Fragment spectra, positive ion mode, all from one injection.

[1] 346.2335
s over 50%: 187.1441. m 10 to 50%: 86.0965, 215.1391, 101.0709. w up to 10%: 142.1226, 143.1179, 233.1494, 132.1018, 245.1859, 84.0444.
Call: Tentatively Thr-Ile-Leu, CCC(C)C(NC(=O)C(N)C(C)O)C(=O)NC(CC(C)C)C(=O)O or a related isomer (C16H31N3O5, [M+H]+). Elutes at 137 s.
Peaks: 233.1494 = C10H21N2O4+ (C6H11NO lost); 215.1391 = C10H19N2O3+ (C6H13NO2 lost); 187.1441 = C9H19N2O2+ (C7H13NO3 lost); 143.1179 = C7H15N2O+; 142.1226 = C8H16NO+; 101.0709 = C4H9N2O+; 86.0965 = C5H12N+
Structure candidates for C16H31N3O5 [M+H]+, most likely first: Thr-Ile-Leu, CCC(C)C(NC(=O)C(N)C(C)O)C(=O)NC(CC(C)C)C(=O)O (0.09); Thr-Ile-Ile, CCC(C)C(NC(=O)C(NC(=O)C(N)C(C)O)C(C)CC)C(=O)O (0.05); Thr-Leu-Leu, CC(C)CC(NC(=O)C(CC(C)C)NC(=O)C(N)C(C)O)C(=O)O (0.05); Thr-Leu-Ile, CCC(C)C(NC(=O)C(CC(C)C)NC(=O)C(N)C(C)O)C(=O)O (0.04); something else (0.77)

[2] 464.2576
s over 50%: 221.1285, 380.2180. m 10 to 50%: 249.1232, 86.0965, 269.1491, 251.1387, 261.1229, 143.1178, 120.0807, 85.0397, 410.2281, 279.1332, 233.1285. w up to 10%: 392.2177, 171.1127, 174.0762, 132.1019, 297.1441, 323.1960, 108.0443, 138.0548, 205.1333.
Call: Formula candidates: C24H38N3O4S+ (score 0.14, explains 97%). Neutral losses: 3 H2O to 410.2281. Low-mass fragments fit 120.0807 C8H10N+, 86.0965 C5H12N+, 85.0397 C3H5N2O+. Elutes at 138 s.

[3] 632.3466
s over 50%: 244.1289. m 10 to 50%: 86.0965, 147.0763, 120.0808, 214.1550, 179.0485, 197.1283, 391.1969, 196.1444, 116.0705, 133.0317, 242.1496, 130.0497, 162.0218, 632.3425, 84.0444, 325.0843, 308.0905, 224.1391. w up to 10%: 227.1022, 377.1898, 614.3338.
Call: Ion formula probably C28H50N5O11+. This spectrum alone may not be enough to confirm it. Elutes at 138 s.
Peaks: 632.3425 = C28H50N5O11+ precursor; 391.1969 = C18H31O9+; 308.0905 = C18H14NO4+; 244.1289 = C10H18N3O4+; 242.1496 = C11H20N3O3+; 227.1022 = C10H15N2O4+; 224.1391 = C11H18N3O2+; 214.1550 = C10H20N3O2+; 197.1283 = C10H17N2O2+; 196.1444 = C10H18N3O+; 179.0485 = C13H7O+; 147.0763 = C5H11N2O3+; 130.0497 = C5H8NO3+; 120.0808 = C8H10N+; 116.0705 = C5H10NO2+; 86.0965 = C5H12N+; 84.0444 = C4H6NO+

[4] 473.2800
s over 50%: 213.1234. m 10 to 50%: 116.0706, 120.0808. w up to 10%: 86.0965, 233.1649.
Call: Formula candidates: C30H37N2O3+ (score 0.16, explains 100%). Low-mass fragments fit 120.0808 C8H10N+, 116.0706 C5H10NO2+, 86.0965 C5H12N+. Elutes at 138 s.

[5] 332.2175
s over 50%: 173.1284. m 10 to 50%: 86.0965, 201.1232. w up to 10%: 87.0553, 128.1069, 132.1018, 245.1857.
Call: Tentatively Ser-Ile-Leu, CCC(C)C(NC(=O)C(N)CO)C(=O)NC(CC(C)C)C(=O)O or a related isomer (C15H29N3O5, [M+H]+). Elutes at 139 s.
Peaks: 201.1232 = C9H17N2O3+ (C6H13NO2 lost); 173.1284 = C8H17N2O2+ (C7H13NO3 lost); 132.1018 = C6H14NO2+; 128.1069 = C7H14NO+; 87.0553 = C3H7N2O+; 86.0965 = C5H12N+
Structure candidates for C15H29N3O5 [M+H]+, most likely first: Ser-Ile-Ile, CCC(C)C(NC(=O)C(NC(=O)C(N)CO)C(C)CC)C(=O)O (0.16); Ser-Ile-Leu, CCC(C)C(NC(=O)C(N)CO)C(=O)NC(CC(C)C)C(=O)O (0.10); Ser-Leu-Leu, CC(C)CC(NC(=O)C(CC(C)C)NC(=O)C(N)CO)C(=O)O (0.04); Ser-Leu-Ile, CCC(C)C(NC(=O)C(CC(C)C)NC(=O)C(N)CO)C(=O)O (0.04); something else (0.66)

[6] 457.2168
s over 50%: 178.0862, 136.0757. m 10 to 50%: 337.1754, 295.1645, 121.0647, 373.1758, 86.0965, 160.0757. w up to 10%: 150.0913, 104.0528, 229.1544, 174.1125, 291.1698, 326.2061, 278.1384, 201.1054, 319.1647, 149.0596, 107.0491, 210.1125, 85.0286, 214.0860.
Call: C21H33N2O9+; most likely C21H32N2O9 as [M+H]+. No structure assigned. Elutes at 140 s.
Peaks: 373.1758 = C20H25N2O5+ (CH8O4 lost); 337.1754 = C17H25N2O5+ (C4H8O4 lost); 295.1645 = C15H23N2O4+ (C6H10O5 lost); 291.1698 = C16H23N2O3+ (C5H10O6 lost); 229.1544 = C11H21N2O3+; 178.0862 = C10H12NO2+; 174.1125 = C8H16NO3+; 160.0757 = C10H10NO+; 150.0913 = C9H12NO+; 136.0757 = C8H10NO+; 121.0647 = C8H9O+; 86.0965 = C5H12N+

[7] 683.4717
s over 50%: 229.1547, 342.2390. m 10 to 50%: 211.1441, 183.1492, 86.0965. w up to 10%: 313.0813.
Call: Ion formula probably C34H63N6O8+. Elutes at 141 s.
Peaks: 342.2390 = C17H32N3O4+; 229.1547 = C11H21N2O3+; 211.1441 = C11H19N2O2+; 183.1492 = C10H19N2O+; 86.0965 = C5H12N+

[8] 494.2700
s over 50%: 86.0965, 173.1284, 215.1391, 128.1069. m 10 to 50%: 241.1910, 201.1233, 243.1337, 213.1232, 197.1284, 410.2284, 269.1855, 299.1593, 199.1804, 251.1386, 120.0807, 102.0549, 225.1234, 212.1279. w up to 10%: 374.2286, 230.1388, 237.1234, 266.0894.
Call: C21H40N3O10+; most likely C21H39N3O10 as [M+H]+. No structure assigned. Elutes at 142 s.
Peaks: 410.2284 = C20H32N3O6+ (CH8O4 lost); 374.2286 = C17H32N3O6+ (C4H8O4 lost); 299.1593 = C14H23N2O5+ (C7H17NO5 lost); 269.1855 = C14H25N2O3+; 251.1386 = C13H19N2O3+; 243.1337 = C11H19N2O4+; 241.1910 = C13H25N2O2+; 237.1234 = C12H17N2O3+; 230.1388 = C11H20NO4+; 225.1234 = C11H17N2O3+; 215.1391 = C10H19N2O3+; 213.1232 = C10H17N2O3+; 212.1279 = C11H18NO3+; 201.1233 = C9H17N2O3+; 199.1804 = C11H23N2O+; 197.1284 = C10H17N2O2+; 173.1284 = C8H17N2O2+; 128.1069 = C7H14NO+; 120.0807 = C8H10N+; 102.0549 = C4H8NO2+; 86.0965 = C5H12N+

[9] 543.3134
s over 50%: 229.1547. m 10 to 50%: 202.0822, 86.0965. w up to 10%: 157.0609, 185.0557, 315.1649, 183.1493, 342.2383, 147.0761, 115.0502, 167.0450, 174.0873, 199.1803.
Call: C24H43N6O8+; most likely C24H42N6O8 as [M+H]+. No structure assigned. Elutes at 143 s.
Peaks: 315.1649 = C13H23N4O5+; 229.1547 = C11H21N2O3+; 202.0822 = C7H12N3O4+; 157.0609 = C6H9N2O3+; 86.0965 = C5H12N+

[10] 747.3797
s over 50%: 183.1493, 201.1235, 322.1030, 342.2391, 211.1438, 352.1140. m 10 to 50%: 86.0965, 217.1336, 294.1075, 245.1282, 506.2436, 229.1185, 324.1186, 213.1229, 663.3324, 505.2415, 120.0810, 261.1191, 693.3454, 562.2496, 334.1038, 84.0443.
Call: Neutral losses: 3 H2O to 693.3454. Low-mass fragments fit 120.0810 C8H10N+, 86.0965 C5H12N+, 84.0443 C4H6NO+. Elutes at 143 s.

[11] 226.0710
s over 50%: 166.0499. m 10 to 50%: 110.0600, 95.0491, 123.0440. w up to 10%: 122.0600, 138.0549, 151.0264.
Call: Tentatively HDMBOA, COc1ccc2c(c1)OC(O)C(=O)N2OC (C10H11NO5, [M+H]+). Elutes at 145 s.
Peaks: 166.0499 = C8H8NO3+ (C2H4O2 lost); 138.0549 = C7H8NO2+ (C3H4O3 lost); 123.0440 = C7H7O2+ (C3H5NO3 lost); 122.0600 = C7H8NO+ (C3H4O4 lost); 110.0600 = C6H8NO+ (C4H4O4 lost); 95.0491 = C6H7O+ (C4H5NO4 lost)
Structure candidates for C10H11NO5 [M+H]+, most likely first: HDMBOA, COc1ccc2c(c1)OC(O)C(=O)N2OC (0.66); 4-hydroxy-2,7-dimethoxy-1,4-benzoxazin-3-one, COc1ccc2c(c1)OC(OC)C(=O)N2O (0.04); COC(=O)C(=O)Nc1cc(OC)ccc1O (in silico) (0.03); something else (0.27)

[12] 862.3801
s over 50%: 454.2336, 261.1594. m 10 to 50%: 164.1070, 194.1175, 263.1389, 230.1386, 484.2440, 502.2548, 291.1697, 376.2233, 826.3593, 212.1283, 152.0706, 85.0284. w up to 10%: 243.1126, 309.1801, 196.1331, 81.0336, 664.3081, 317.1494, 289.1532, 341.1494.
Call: Neutral losses: 2 H2O to 826.3593. Low-mass fragments fit 85.0284 C4H5O2+. Elutes at 146 s.

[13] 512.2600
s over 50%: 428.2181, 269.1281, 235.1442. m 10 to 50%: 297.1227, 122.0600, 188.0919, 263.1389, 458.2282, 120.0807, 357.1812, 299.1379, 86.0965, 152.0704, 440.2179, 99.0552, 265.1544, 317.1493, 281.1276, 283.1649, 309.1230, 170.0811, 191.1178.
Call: C24H38N3O9+; most likely C24H37N3O9 as [M+H]+. No structure assigned. A better scan would help confirm this. Elutes at 146 s.
Peaks: 458.2282 = C24H32N3O6+ (3 H2O lost); 440.2179 = C24H30N3O5+ (H8O4 lost); 428.2181 = C23H30N3O5+ (CH8O4 lost); 317.1493 = C17H21N2O4+ (C7H17NO5 lost); 299.1379 = C14H21NO6+•; 297.1227 = C14H19NO6+•; 283.1649 = C14H23N2O4+; 281.1276 = C17H17N2O2+; 269.1281 = C16H17N2O2+; 265.1544 = C14H21N2O3+; 263.1389 = C14H19N2O3+; 235.1442 = C13H19N2O2+; 191.1178 = C11H15N2O+; 188.0919 = C8H14NO4+; 170.0811 = C8H12NO3+; 152.0704 = C8H10NO2+; 122.0600 = C7H8NO+; 120.0807 = C8H10N+; 99.0552 = C4H7N2O+; 86.0965 = C5H12N+

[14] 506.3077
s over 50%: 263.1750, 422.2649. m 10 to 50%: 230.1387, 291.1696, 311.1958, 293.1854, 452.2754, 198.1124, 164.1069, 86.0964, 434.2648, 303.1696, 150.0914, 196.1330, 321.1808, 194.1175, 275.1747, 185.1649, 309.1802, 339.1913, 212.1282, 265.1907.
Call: Neutral losses: 3 H2O to 452.2754. Low-mass fragments fit 86.0964 C5H12N+. Elutes at 147 s.

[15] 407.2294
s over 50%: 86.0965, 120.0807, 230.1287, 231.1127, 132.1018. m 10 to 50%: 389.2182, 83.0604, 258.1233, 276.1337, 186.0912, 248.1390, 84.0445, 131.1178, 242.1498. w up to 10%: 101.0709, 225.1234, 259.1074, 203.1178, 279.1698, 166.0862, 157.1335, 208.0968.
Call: Tentatively Gln-Leu-Phe, CC(C)CC(NC(=O)C(N)CCC(N)=O)C(=O)NC(Cc1ccccc1)C(=O)O or a related isomer (C20H30N4O5, [M+H]+). Likely class: Polypeptides. Elutes at 147 s.
Peaks: 389.2182 = C20H29N4O4+ (H2O lost); 279.1698 = C15H23N2O3+ (C5H8N2O2 lost); 276.1337 = C14H18N3O3+ (C6H13NO2 lost); 259.1074 = C14H15N2O3+ (C6H16N2O2 lost); 258.1233 = C14H16N3O2+ (C6H15NO3 lost); 248.1390 = C13H18N3O2+ (C7H13NO3 lost); 242.1498 = C11H20N3O3+ (C9H11NO2 lost); 231.1127 = C13H15N2O2+ (C7H16N2O3 lost); 230.1287 = C13H16N3O+ (C7H15NO4 lost); 225.1234 = C11H17N2O3+ (C9H14N2O2 lost); 208.0968 = C11H14NO3+ (C9H17N3O2 lost); 203.1178 = C12H15N2O+; 186.0912 = C12H12NO+; 166.0862 = C9H12NO2+; 157.1335 = C8H17N2O+; 132.1018 = C6H14NO2+; 131.1178 = C6H15N2O+; 120.0807 = C8H10N+; 101.0709 = C4H9N2O+; 86.0965 = C5H12N+; 84.0445 = C4H6NO+; 83.0604 = C4H7N2+
Structure candidates for C20H30N4O5 [M+H]+, most likely first: Gln-Leu-Phe, CC(C)CC(NC(=O)C(N)CCC(N)=O)C(=O)NC(Cc1ccccc1)C(=O)O (0.21); Gln-Ile-Phe, CCC(C)C(NC(=O)C(N)CCC(N)=O)C(=O)NC(Cc1ccccc1)C(=O)O (0.07); something else (0.72)

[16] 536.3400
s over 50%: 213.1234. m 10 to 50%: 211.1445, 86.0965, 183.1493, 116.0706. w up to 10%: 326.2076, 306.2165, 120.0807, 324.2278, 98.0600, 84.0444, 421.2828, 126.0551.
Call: Ion formula probably C27H46N5O6+. A better scan would help confirm this. Elutes at 148 s.
Peaks: 326.2076 = C16H28N3O4+; 306.2165 = C17H28N3O2+; 213.1234 = C10H17N2O3+; 211.1445 = C11H19N2O2+; 183.1493 = C10H19N2O+; 116.0706 = C5H10NO2+; 86.0965 = C5H12N+

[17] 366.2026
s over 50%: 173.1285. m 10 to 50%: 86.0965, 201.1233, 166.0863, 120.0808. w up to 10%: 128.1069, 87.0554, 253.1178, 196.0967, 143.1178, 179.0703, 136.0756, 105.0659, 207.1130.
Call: Tentatively Ser-Leu-Phe, CC(C)CC(NC(=O)C(N)CO)C(=O)NC(Cc1ccccc1)C(=O)O or a related isomer (C18H27N3O5, [M+H]+). Likely class: Polypeptides. Elutes at 148 s.
Peaks: 253.1178 = C12H17N2O4+ (C6H11NO lost); 201.1233 = C9H17N2O3+ (C9H11NO2 lost); 173.1285 = C8H17N2O2+ (C10H11NO3 lost); 166.0863 = C9H12NO2+; 128.1069 = C7H14NO+; 120.0808 = C8H10N+; 87.0554 = C3H7N2O+; 86.0965 = C5H12N+
Structure candidates for C18H27N3O5 [M+H]+, most likely first: Ser-Leu-Phe, CC(C)CC(NC(=O)C(N)CO)C(=O)NC(Cc1ccccc1)C(=O)O (0.26); Ser-Ile-Phe, CCC(C)C(NC(=O)C(N)CO)C(=O)NC(Cc1ccccc1)C(=O)O (0.07); something else (0.67)

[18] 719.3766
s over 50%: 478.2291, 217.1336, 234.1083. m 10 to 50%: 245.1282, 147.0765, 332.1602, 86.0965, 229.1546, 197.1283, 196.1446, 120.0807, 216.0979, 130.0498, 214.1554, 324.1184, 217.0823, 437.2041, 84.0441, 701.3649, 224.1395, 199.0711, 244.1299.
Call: Formula candidates: C37H55N2O12+ (score 0.09, explains 100%). Neutral losses: H2O to 701.3649. Low-mass fragments fit 130.0498 C5H8NO3+, 120.0807 C8H10N+, 86.0965 C5H12N+, 84.0441 C4H6NO+. Elutes at 148 s.

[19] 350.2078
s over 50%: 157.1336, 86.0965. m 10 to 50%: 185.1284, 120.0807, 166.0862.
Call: Likely Ile-Ala-Phe, CCC(C)C(N)C(=O)NC(C)C(=O)NC(Cc1ccccc1)C(=O)O or a close isomer (C18H27N3O4, [M+H]+). Likely class: Polypeptides. Elutes at 149 s.
Peaks: 185.1284 = C9H17N2O2+ (C9H11NO2 lost); 166.0862 = C9H12NO2+ (C9H16N2O2 lost); 157.1336 = C8H17N2O+ (C10H11NO3 lost); 120.0807 = C8H10N+; 86.0965 = C5H12N+
Structure candidates for C18H27N3O4 [M+H]+, most likely first: Ile-Ala-Phe, CCC(C)C(N)C(=O)NC(C)C(=O)NC(Cc1ccccc1)C(=O)O (0.73); Leu-Ala-Phe, CC(C)CC(N)C(=O)NC(C)C(=O)NC(Cc1ccccc1)C(=O)O (0.06); something else (0.21)

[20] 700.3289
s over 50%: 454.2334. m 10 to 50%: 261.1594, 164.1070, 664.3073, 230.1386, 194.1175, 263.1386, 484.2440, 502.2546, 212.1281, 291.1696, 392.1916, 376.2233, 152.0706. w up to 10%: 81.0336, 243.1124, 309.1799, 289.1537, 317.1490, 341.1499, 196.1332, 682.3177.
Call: Neutral losses: 2 H2O to 664.3073, C12H20O10 to 376.2233. Elutes at 149 s.

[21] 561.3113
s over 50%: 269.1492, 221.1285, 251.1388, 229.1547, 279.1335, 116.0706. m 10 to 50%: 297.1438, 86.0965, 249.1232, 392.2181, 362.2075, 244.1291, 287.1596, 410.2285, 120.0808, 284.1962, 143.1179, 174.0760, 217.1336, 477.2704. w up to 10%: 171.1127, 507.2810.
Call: Low-mass fragments fit 120.0808 C8H10N+, 116.0706 C5H10NO2+, 86.0965 C5H12N+. Elutes at 150 s.

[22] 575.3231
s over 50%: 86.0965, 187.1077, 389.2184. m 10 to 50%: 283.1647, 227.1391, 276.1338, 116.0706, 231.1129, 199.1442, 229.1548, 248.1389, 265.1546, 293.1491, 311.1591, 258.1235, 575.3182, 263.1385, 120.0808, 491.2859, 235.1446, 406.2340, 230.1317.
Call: Low-mass fragments fit 120.0808 C8H10N+, 116.0706 C5H10NO2+, 86.0965 C5H12N+. Elutes at 150 s.

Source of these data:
Species: Zea mays, Bacillus subtilis
Acquired on: Q-Exactive
Preparation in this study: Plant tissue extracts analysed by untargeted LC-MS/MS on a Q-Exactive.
Time: time point T3
Material: seed
Dataset: Corn Time Laps II
Repository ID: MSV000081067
